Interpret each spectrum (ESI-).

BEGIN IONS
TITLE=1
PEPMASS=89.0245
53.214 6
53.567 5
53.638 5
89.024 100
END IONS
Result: Ion formula C3H5O3-; adduct and structure open. A better scan would help confirm this. tR 10.5 min. Collision energy 57.

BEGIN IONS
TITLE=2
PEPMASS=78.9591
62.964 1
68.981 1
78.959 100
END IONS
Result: Likely inorganic or metal-containing ion. A better scan would help confirm this. tR 10.5 min. Collision energy 57.

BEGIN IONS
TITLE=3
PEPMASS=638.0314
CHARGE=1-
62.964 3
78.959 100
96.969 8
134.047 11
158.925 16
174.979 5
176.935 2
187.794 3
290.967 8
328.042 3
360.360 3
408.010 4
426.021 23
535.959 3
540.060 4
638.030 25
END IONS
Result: C15H23N5O17P3-; most likely C15H24N5O17P3 as [M-H]-. No structure assigned. Likely class: Purine nucleotides. tR 10.3 min. Collision energy 57.
Peak assignments: m/z 638.030 C15H23N5O17P3- precursor | m/z 290.967 C5H9O10P2- | m/z 134.047 C5H4N5- | m/z 96.969 H2O4P- | m/z 78.959 O3P-
Possible structures for C15H24N5O17P3 [M-H]- (probability): Nc1ncnc2c1ncn2C1OC(COP(=O)(O)OP(=O)(O)OCC2OC(O)C(O)C2O)C(O)C1OP(=O)(O)O 0.06 | ADP-ribose 1''-phosphate, Nc1ncnc2c1ncn2C1OC(COP(=O)(O)OP(=O)(O)OCC2OC(OP(=O)(O)O)C(O)C2O)C(O)C1O 0.04 | ADP-ribose 2'-phosphate, Nc1ncnc2c1ncn2C1OC(COP(=O)(O)OP(=O)(O)OC2OC(CO)C(O)C2O)C(O)C1OP(=O)(O)O 0.04 | something else 0.86

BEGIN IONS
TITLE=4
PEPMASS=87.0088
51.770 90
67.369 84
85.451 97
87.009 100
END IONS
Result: Ion formula probably C3H3O3-. A better scan would help confirm this. Much of the strong signal is not assigned to this ion. tR 10.5 min. Collision energy 57.

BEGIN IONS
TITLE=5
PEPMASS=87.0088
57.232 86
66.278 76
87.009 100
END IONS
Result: Ion formula probably C3H3O3-. A better scan would help confirm this. Much of the strong signal is not assigned to this ion. tR 10.5 min. Collision energy 57.

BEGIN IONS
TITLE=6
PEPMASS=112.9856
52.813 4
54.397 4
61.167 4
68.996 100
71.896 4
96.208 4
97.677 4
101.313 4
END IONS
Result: Likely Trifluoroacetic acid, O=C(O)C(F)(F)F (C2HF3O2, [M-H]-). A better scan would help confirm this. tR 10.4 min. Collision energy 57.
Peak assignments: m/z 68.996 CF3- (loss of CO2)
Possible structures for C2HF3O2 [M-H]- (probability): Trifluoroacetic acid, O=C(O)C(F)(F)F 0.76 | something else 0.24

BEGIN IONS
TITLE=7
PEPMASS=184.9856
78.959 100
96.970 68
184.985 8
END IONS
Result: [M-H]- of C3H7O7P; best candidate, uncertain: 3-phosphoglyceric acid, O=C(O)C(O)COP(=O)(O)O. tR 10.4 min. Collision energy 57.
Peak assignments: m/z 184.985 C3H6O7P- precursor | m/z 96.970 H2O4P- (loss of C3H4O3) | m/z 78.959 O3P-
Possible structures for C3H7O7P [M-H]- (probability): 3-phosphoglyceric acid, O=C(O)C(O)COP(=O)(O)O 0.59 | 2-phosphoglyceric acid, O=C(O)C(CO)OP(=O)(O)O 0.22 | phosphono 2,3-dihydroxypropanoate, O=C(OP(=O)(O)O)C(O)CO 0.03 | something else 0.16

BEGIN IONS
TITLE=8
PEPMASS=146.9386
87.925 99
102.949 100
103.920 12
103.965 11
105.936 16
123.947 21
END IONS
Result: Likely inorganic or metal-containing ion. tR 10.5 min. Collision energy 57.

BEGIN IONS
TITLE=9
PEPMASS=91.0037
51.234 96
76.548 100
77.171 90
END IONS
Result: Ion formula probably C2H3O4-. A better scan would help confirm this. Much of the strong signal is not assigned to this ion. tR 10.5 min. Collision energy 57.

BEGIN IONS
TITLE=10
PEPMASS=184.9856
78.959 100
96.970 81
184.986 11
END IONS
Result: [M-H]- of C3H7O7P; best candidate, uncertain: 3-phosphoglyceric acid, O=C(O)C(O)COP(=O)(O)O. tR 10.4 min. Collision energy 57.
Peak assignments: m/z 184.986 C3H6O7P- precursor | m/z 96.970 H2O4P- (loss of C3H4O3) | m/z 78.959 O3P-
Possible structures for C3H7O7P [M-H]- (probability): 3-phosphoglyceric acid, O=C(O)C(O)COP(=O)(O)O 0.59 | 2-phosphoglyceric acid, O=C(O)C(CO)OP(=O)(O)O 0.22 | phosphono 2,3-dihydroxypropanoate, O=C(OP(=O)(O)O)C(O)CO 0.03 | something else 0.16

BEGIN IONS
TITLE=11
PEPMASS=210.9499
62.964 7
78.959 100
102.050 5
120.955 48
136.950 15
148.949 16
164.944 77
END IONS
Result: Likely inorganic or metal-containing ion. tR 10.3 min. Collision energy 57.

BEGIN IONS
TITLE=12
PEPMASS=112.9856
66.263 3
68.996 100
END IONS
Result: [M-H]- of C2HF3O2; best candidate, uncertain: Trifluoroacetic acid, O=C(O)C(F)(F)F. Likely class: Carboxylic acids and derivatives. A better scan would help confirm this. tR 10.3 min. Collision energy 57.
Peak assignments: m/z 68.996 CF3- (loss of CO2)
Possible structures for C2HF3O2 [M-H]- (probability): Trifluoroacetic acid, O=C(O)C(F)(F)F 0.51 | 2,2-difluoro-2-hydroxyacetyl fluoride, O=C(F)C(O)(F)F 0.08 | 3,3,4-trifluorodioxetane, FC1OOC1(F)F 0.03 | something else 0.38

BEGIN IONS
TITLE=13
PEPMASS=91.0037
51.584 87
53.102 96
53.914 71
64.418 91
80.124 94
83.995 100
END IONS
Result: Ion formula probably C2H3O4-. A better scan would help confirm this. Much of the strong signal is not assigned to this ion. tR 10.5 min. Collision energy 57.

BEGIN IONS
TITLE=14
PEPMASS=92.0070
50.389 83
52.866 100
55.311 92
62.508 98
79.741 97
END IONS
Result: Ion formula probably C2H3O4-. The selected precursor is its M+1 isotope peak. tR 10.5 min. Collision energy 57.

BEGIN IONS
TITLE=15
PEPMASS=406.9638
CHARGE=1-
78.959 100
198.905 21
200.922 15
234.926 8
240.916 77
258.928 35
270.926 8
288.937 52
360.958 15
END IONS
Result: Likely inorganic or metal-containing ion. tR 10.2 min. Collision energy 57.

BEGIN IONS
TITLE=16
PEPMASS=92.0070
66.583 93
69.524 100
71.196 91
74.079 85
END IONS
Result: Ion formula probably C2H3O4-. The selected precursor is its M+1 isotope peak. tR 10.5 min. Collision energy 57.

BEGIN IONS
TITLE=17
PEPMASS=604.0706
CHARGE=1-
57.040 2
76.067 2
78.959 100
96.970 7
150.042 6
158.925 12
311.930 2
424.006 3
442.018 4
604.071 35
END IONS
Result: Likely Guanosine diphosphate mannose, Nc1nc2c(ncn2C2OC(COP(=O)(O)OP(=O)(O)OC3OC(CO)C(O)C(O)C3O)C(O)C2O)c(=O)[nH]1 or a close isomer (C16H25N5O16P2, [M-H]-). Likely class: Purine nucleotides. tR 10.2 min. Collision energy 57.
Peak assignments: m/z 604.071 C16H24N5O16P2- precursor | m/z 442.018 C10H14N5O11P2- | m/z 96.970 H2O4P- | m/z 78.959 O3P-
Possible structures for C16H25N5O16P2 [M-H]- (probability): Guanosine diphosphate mannose, Nc1nc2c(ncn2C2OC(COP(=O)(O)OP(=O)(O)OC3OC(CO)C(O)C(O)C3O)C(O)C2O)c(=O)[nH]1 0.79 | something else 0.21

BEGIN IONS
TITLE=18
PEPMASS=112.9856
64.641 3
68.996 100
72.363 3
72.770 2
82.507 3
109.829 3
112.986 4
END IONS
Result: Likely Trifluoroacetic acid, O=C(O)C(F)(F)F (C2HF3O2, [M-H]-). Likely class: Carboxylic acids and derivatives. A better scan would help confirm this. tR 10.4 min. Collision energy 57.
Peak assignments: m/z 112.986 C2F3O2- precursor | m/z 68.996 CF3- (loss of CO2)
Possible structures for C2HF3O2 [M-H]- (probability): Trifluoroacetic acid, O=C(O)C(F)(F)F 0.76 | something else 0.24

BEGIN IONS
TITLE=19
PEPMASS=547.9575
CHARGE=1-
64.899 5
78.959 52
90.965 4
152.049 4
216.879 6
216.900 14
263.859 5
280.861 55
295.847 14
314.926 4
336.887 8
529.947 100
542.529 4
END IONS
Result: Likely inorganic or metal-containing ion. tR 10.4 min. Collision energy 57.

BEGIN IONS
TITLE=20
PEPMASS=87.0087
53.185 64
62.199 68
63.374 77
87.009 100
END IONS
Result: Ion formula probably C3H3O3-. A better scan would help confirm this. Much of the strong signal is not assigned to this ion. tR 10.3 min. Collision energy 57.

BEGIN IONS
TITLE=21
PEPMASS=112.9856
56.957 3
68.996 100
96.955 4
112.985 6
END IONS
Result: [M-H]- of C2HF3O2; best candidate, uncertain: Trifluoroacetic acid, O=C(O)C(F)(F)F. Likely class: Carboxylic acids and derivatives. tR 10.5 min. Collision energy 57.
Peak assignments: m/z 112.985 C2F3O2- precursor | m/z 68.996 CF3- (loss of CO2)
Possible structures for C2HF3O2 [M-H]- (probability): Trifluoroacetic acid, O=C(O)C(F)(F)F 0.53 | 2,2-difluoro-2-hydroxyacetyl fluoride, O=C(F)C(O)(F)F 0.09 | difluoromethyl carbonofluoridate, O=C(F)OC(F)F 0.05 | something else 0.33

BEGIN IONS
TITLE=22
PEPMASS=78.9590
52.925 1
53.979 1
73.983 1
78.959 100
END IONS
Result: Ion formula O3P-; adduct and structure open. May be an in-source fragment. tR 10.2 min. Collision energy 57.

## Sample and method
Organism: Homo sapiens; Rickettsia parkeri
MS platform: Thermo Q Exactive HF hybrid Orbitrap
Material: A549 cells
Treatment: Rickettsia parkeri infection
Time: 4 days
Strain: A549
Run details: genotype: Rickettsia parkeri & human
Title: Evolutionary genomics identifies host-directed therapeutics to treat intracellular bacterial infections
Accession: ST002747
